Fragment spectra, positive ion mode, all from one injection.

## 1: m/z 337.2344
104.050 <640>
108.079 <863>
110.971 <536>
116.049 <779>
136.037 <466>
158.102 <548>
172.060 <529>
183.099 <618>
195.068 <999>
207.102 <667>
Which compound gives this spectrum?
Ion formula probably C18H34NaO4+. This ion alone may not settle the call. Much of the strong signal is not assigned to this ion. RT 943 s.

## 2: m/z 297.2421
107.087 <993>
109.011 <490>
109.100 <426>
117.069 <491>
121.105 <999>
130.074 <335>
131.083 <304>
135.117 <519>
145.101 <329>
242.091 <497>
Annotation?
Ion formula probably C18H33O3+. Much of the strong signal is not assigned to this ion. RT 966 s.

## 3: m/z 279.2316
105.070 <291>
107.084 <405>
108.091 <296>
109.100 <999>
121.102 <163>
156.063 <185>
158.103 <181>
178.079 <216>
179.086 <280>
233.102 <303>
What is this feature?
Peaks explained: 109.100 C8H13+, 107.084 C8H11+, 105.070 C8H9+. Ion formula probably C18H31O2+. Much of the strong signal is not assigned to this ion. RT 986 s.

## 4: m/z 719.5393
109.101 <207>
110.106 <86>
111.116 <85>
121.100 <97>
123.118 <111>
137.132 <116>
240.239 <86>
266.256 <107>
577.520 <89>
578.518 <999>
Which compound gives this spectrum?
Ion formula probably C39H77NO8P+. The selected precursor is its M+1 isotope peak. Estimated probability 0.54. RT 1012 s.

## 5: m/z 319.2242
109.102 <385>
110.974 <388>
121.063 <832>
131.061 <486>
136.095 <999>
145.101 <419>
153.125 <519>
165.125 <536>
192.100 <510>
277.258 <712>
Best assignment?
By mass alone: 145.101 C11H13+, 109.102 C8H13+. RT 1051 s.

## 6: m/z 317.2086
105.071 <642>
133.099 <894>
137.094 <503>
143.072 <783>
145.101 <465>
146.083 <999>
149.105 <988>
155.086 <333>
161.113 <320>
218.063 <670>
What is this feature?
Ion formula C18H30NaO3+; adduct and structure open. This ion alone may not settle the call. Much of the strong signal is not assigned to this ion. RT 1064 s.

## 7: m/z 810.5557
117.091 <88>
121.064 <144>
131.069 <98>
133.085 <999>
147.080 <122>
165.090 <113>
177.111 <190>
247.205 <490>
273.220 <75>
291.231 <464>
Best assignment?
Tentatively CCCCCCCCCc1ccc(OCCOCCOCCOCCOCCOCCOCCOCCOCCOCCOCCOCCOCCO)cc1 or a related isomer (C41H76O14, [M+NH4]+). Estimated probability 0.53. RT 1068 s.
Structure candidates for C41H76O14 [M+NH4]+, most likely first: CCCCCCCCCc1ccc(OCCOCCOCCOCCOCCOCCOCCOCCOCCOCCOCCOCCOCCO)cc1, p=0.38 | CCC(C)CCC(CC)c1ccc(OCCOCCOCCOCCOCCOCCOCCOCCOCCOCCOCCOCCOCCO)cc1, p=0.06 | CCCCCCC(C)(C)c1ccc(OCCOCCOCCOCCOCCOCCOCCOCCOCCOCCOCCOCCOCCO)cc1, p=0.05 | CCCCCC(C)(CC)c1ccc(OCCOCCOCCOCCOCCOCCOCCOCCOCCOCCOCCOCCOCCO)cc1, p=0.04 | none of these, p=0.47

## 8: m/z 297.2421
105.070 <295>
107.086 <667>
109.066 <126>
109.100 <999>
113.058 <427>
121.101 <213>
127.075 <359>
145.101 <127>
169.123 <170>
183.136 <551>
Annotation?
Likely formula C18H32O3 ([M+H]+, ion C18H33O3+). Estimated probability 0.74. RT 1097 s.
Structure candidates for C18H32O3 [M+H]+, most likely first: CC(C=CCC(C)CCCC(C)(C)O)=CC(=O)OC(C)C, p=0.14 | CCOC(=O)C=C(C)C=CCC(C)CCCC(C)(C)OC, p=0.05 | none of these, p=0.81

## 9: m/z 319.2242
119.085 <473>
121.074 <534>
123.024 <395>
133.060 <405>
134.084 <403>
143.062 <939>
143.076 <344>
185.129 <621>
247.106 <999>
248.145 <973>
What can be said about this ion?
Ion formula C18H32NaO3+; adduct and structure open. This ion alone may not settle the call. Much of the strong signal is not assigned to this ion. RT 1107 s.

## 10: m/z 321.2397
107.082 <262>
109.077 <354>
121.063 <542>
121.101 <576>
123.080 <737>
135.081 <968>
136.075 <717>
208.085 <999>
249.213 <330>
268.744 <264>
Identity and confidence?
Ion formula probably C18H34NaO3+. This ion alone may not settle the call. Estimated probability 0.85. RT 1160 s.

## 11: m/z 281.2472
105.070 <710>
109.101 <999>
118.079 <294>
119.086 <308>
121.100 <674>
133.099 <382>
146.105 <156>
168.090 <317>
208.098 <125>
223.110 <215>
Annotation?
Likely formula C18H32O2 ([M+H]+, ion C18H33O2+). Estimated probability 0.86. RT 1160 s.

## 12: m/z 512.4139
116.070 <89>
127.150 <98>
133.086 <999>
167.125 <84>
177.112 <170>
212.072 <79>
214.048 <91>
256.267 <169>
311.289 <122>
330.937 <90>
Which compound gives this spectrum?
By mass alone: 116.070 C5H10NO2+. RT 1165 s.

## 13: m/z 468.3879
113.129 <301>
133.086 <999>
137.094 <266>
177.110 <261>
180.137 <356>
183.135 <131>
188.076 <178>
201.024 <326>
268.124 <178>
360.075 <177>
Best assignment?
Ion formula probably C24H54NO7+. Much of the strong signal is not assigned to this ion. RT 1168 s.

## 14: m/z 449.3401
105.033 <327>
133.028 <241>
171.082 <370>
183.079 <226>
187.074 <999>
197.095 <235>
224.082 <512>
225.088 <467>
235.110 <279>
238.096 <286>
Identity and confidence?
Ion formula C31H45O2+; adduct and structure open. This scan alone may not settle the call. Estimated probability 0.92. RT 1228 s.
Structure candidates, most likely first: Phytonadione epoxide, (E,2S,3R)-, CC(=CCC12OC1(C)C(=O)c1ccccc1C2=O)CCCC(C)CCCC(C)CCCC(C)C as [M+H-H2O]+, p=0.07 | CC(C=CCC(C)CCCC(C)CCCC(C)C)=CC=C1C(=O)c2ccccc2C(=O)C1C as [M+H]+ (in silico), p=0.05 | C#CC(C)(CCCC(C)CCCC(C)CCCC(C)C)C1=C(C)C(=O)c2ccccc2C1=O as [M+H]+, p=0.03 | none of these, p=0.85

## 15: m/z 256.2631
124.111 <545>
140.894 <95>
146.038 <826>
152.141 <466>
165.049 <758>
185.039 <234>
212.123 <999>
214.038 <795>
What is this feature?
Ion formula probably C16H34NO+. Much of the strong signal is not assigned to this ion. RT 1235 s.

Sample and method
Species named by the depositors: Environmental
Mass spectrometer: Agilent 6545 LC/Q-TOF
Medium: GAM medium
Treatment: Flutamide
Title: Drug metabolism by the human gut microbiome
Tags: Human microbiome, drug metabolism
